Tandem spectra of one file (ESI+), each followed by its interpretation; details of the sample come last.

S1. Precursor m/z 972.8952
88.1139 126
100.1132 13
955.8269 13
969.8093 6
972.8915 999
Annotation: Ion formula probably C62H118NO6+. A better scan would help confirm this. Elutes at 641 s.

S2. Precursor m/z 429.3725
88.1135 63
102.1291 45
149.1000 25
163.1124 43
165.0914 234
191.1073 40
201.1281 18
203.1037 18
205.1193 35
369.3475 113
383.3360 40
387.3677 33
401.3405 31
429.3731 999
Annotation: Ion formula C29H49O2+; adduct and structure open. Possibly formed in the source. Elutes at 657 s.

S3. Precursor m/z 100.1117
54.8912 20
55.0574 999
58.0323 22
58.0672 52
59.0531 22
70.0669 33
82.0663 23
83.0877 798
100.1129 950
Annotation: Ion formula probably C6H14N+. This spectrum alone may not be enough to confirm it. Elutes at 662 s.

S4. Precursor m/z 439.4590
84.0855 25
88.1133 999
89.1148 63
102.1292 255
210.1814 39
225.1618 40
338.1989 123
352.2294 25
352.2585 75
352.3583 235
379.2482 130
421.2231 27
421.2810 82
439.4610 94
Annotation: Ion formula probably C28H59N2O+. A better scan would help confirm this. (p = 0.75). Elutes at 665 s.
Peak formulas, by exact mass: 439.4610 = precursor; 352.3583 = C23H46NO+; 102.1292 = C6H16N+; 88.1133 = C5H14N+

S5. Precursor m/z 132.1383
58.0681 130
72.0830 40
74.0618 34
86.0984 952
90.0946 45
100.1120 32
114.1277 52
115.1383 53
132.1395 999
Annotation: Ion formula C7H18NO+; adduct and structure open. A better scan would help confirm this. Some main peaks are unassigned, so the spectrum may be mixed. Elutes at 672 s.

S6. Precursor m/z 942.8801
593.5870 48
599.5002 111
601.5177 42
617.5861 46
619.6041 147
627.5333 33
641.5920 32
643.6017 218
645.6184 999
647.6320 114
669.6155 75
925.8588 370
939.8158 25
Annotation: Ion formula probably C61H116NO5+. Elutes at 676 s.
Peak formulas, by exact mass: 925.8588 = C61H113O5+; 669.6155 = C45H81O3+; 647.6320 = C43H83O3+; 645.6184 = C43H81O3+; 643.6017 = C43H79O3+; 619.6041 = C41H79O3+; 617.5861 = C41H77O3+; 601.5177 = C39H69O4+; 593.5870 = C39H77O3+

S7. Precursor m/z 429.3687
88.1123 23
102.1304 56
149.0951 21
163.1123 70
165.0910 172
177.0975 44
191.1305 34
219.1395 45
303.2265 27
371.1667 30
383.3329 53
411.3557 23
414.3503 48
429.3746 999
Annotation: Ion formula C29H49O2+; adduct and structure open. A better scan would help confirm this. (p = 0.97). Elutes at 680 s.
Peak formulas, by exact mass: 429.3746 = precursor; 383.3329 = C27H43O+; 219.1395 = C14H19O2+; 165.0910 = C10H13O2+; 163.1123 = C11H15O+; 149.0951 = C10H13O+

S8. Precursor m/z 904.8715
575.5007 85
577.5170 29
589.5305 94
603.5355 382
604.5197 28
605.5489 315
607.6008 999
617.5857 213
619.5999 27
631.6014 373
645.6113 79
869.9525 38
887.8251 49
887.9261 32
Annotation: Ion formula probably C58H114NO5+. This ion alone may not settle the call. (p = 0.75). Elutes at 681 s.
Peak formulas, by exact mass: 631.6014 = C42H79O3+; 617.5857 = C41H77O3+; 607.6008 = C40H79O3+; 605.5489 = C39H73O4+

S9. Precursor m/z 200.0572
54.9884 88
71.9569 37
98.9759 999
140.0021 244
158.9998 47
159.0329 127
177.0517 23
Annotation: Likely calcium adduct ion: CaC7H14NO3+. (p = 0.58). Elutes at 690 s.

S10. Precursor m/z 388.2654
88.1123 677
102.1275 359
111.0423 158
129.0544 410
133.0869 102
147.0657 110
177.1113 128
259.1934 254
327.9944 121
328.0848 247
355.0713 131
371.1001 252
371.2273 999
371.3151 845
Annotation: Small ions: 102.1275 C6H16N+, 88.1123 C5H14N+. Formula: undetermined. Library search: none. Elutes at 723 s.

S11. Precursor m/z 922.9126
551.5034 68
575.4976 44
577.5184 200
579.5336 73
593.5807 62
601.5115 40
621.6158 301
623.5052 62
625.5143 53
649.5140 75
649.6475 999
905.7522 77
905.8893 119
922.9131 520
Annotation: Ion formula probably C59H120NO5+. Elutes at 724 s.
Peak formulas, by exact mass: 922.9131 = precursor; 905.8893 = C59H117O5+; 649.6475 = C43H85O3+; 621.6158 = C41H81O3+

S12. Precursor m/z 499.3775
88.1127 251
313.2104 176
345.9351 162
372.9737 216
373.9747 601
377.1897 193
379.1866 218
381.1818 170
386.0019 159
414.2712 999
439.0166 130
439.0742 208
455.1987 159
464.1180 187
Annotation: Small ions: 88.1127 C5H14N+. Formula: undetermined. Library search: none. Elutes at 731 s.

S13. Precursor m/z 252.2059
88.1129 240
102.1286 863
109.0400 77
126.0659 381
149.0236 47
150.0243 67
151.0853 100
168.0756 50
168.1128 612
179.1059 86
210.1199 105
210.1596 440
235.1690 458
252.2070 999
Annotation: Mass differences fit C3H6 to 210.1596. Small ions: 102.1286 C6H16N+, 88.1129 C5H14N+. Tentative formulas, best first: C14H26N3O+ (score 0.39, explains 67%). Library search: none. Elutes at 738 s.

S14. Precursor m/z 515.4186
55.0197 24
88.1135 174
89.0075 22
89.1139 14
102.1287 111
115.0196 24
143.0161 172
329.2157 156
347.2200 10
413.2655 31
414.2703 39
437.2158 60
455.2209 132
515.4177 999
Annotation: Small ions: 102.1287 C6H16N+, 88.1135 C5H14N+. Formula: undetermined. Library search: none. Elutes at 742 s.

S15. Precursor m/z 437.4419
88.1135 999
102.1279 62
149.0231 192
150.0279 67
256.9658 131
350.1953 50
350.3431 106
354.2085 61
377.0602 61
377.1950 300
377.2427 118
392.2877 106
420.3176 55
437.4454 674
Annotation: Small ions: 102.1279 C6H16N+, 88.1135 C5H14N+. Formula: undetermined. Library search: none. Elutes at 759 s.

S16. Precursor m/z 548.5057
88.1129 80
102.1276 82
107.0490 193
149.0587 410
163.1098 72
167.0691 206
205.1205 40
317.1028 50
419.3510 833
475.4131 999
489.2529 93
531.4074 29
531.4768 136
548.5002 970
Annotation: [M+NH4]+ of C35H62O3; probably Irganox 1076, CCCCCCCCCCCCCCCCCCOC(=O)CCc1cc(C(C)(C)C)c(O)c(C(C)(C)C)c1 or a near isomer. Class: Fatty Acyls. (p = 0.89). Elutes at 774 s.
Peak formulas, by exact mass: 548.5002 = precursor; 531.4768 = C35H63O3+; 475.4131 = C31H55O3+; 419.3510 = C27H47O3+; 149.0587 = C9H9O2+; 107.0490 = C7H7O+
Candidates for C35H62O3 [M+NH4]+, with the chance of each: Irganox 1076, CCCCCCCCCCCCCCCCCCOC(=O)CCc1cc(C(C)(C)C)c(O)c(C(C)(C)C)c1 0.41; something else 0.59

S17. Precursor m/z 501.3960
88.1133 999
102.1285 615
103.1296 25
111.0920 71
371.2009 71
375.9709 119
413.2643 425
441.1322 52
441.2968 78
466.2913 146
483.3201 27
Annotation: Small ions: 111.0920 C6H11N2+, 102.1285 C6H16N+, 88.1133 C5H14N+. Formula: undetermined. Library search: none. Elutes at 777 s.

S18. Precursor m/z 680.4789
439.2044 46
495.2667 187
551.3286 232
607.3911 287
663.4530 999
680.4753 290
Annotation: [M+NH4]+ of C42H63O4P; probably Tris(2,4-di-tert-butylphenyl)phosphate, CC(C)(C)c1ccc(OP(=O)(Oc2ccc(C(C)(C)C)cc2C(C)(C)C)Oc2ccc(C(C)(C)C)cc2C(C)(C)C)c(C(C)(C)C)c1 or a near isomer. (p = 0.78). Elutes at 784 s.
Peak formulas, by exact mass: 680.4753 = precursor; 663.4530 = C42H64O4P+; 607.3911 = C38H56O4P+; 551.3286 = C34H48O4P+; 495.2667 = C30H40O4P+; 439.2044 = C26H32O4P+
Candidates for C42H63O4P [M+NH4]+, with the chance of each: Tris(2,4-di-tert-butylphenyl)phosphate, CC(C)(C)c1ccc(OP(=O)(Oc2ccc(C(C)(C)C)cc2C(C)(C)C)Oc2ccc(C(C)(C)C)cc2C(C)(C)C)c(C(C)(C)C)c1 0.36; tris(3,5-ditert-butylphenyl) phosphate, CC(C)(C)c1cc(OP(=O)(Oc2cc(C(C)(C)C)cc(C(C)(C)C)c2)Oc2cc(C(C)(C)C)cc(C(C)(C)C)c2)cc(C(C)(C)C)c1 0.04; something else 0.60

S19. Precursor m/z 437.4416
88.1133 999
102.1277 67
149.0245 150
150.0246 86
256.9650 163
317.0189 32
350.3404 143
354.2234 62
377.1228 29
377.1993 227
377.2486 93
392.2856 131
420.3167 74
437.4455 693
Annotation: Small ions: 102.1277 C6H16N+, 88.1133 C5H14N+. Formula: undetermined. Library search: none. Elutes at 808 s.

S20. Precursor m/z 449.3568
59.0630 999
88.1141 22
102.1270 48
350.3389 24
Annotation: Ion formula probably C26H50NaO4+. This ion alone may not settle the call. Elutes at 812 s.

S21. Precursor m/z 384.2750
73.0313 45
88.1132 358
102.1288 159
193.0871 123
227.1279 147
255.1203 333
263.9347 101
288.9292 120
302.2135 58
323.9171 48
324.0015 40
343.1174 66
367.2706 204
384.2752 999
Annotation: Small ions: 102.1288 C6H16N+, 88.1132 C5H14N+. Formula: undetermined. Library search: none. Elutes at 828 s.

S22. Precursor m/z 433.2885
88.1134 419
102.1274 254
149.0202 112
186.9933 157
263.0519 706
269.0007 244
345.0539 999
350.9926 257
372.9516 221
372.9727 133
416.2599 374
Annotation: Small ions: 102.1274 C6H16N+, 88.1134 C5H14N+. Formula: undetermined. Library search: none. Elutes at 830 s.

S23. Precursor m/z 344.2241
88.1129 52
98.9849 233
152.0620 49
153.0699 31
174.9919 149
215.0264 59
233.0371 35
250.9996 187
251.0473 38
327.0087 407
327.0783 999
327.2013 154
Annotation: Ion formula probably C14H34NO8+. This spectrum alone may not be enough to confirm it. Some main peaks are unassigned, so the spectrum may be mixed. Elutes at 839 s.

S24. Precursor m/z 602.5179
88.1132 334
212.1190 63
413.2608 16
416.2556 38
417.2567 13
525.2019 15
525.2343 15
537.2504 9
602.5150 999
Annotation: Small ions: 88.1132 C5H14N+. Tentative formulas, best first: C38H68NO4+ (score 0.09, explains 47%). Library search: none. Elutes at 847 s.

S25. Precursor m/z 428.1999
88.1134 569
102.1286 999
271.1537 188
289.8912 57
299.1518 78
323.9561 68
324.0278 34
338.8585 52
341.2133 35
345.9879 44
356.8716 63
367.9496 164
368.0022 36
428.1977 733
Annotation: Small ions: 102.1286 C6H16N+, 88.1134 C5H14N+. Tentative formulas, best first: C23H30N3O3S+ (score 0.16, explains 49%). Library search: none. Elutes at 849 s.

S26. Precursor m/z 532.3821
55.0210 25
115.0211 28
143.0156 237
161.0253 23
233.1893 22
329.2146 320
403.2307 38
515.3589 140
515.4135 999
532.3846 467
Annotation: Ion formula probably C28H54NO8+. Elutes at 880 s.

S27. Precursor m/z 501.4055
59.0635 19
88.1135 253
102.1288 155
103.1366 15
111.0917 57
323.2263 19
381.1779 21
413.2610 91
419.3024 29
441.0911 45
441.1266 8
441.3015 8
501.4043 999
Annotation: Small ions: 111.0917 C6H11N2+, 102.1288 C6H16N+, 88.1135 C5H14N+. Formula: undetermined. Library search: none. Elutes at 921 s.

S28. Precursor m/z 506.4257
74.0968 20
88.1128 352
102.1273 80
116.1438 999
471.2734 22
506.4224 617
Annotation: Small ions: 116.1438 C7H18N+, 102.1273 C6H16N+, 88.1128 C5H14N+. Formula: undetermined. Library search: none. Elutes at 923 s.

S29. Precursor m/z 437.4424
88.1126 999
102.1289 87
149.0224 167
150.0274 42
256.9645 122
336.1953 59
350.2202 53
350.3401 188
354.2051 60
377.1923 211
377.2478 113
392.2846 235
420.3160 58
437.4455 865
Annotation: Small ions: 102.1289 C6H16N+, 88.1126 C5H14N+. Formula: undetermined. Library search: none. Elutes at 930 s.

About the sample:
Sample origin: Mus musculus
Sample metadata: enos background: +/+; health: diabetic; genotype: db/db; material: plasma
Title: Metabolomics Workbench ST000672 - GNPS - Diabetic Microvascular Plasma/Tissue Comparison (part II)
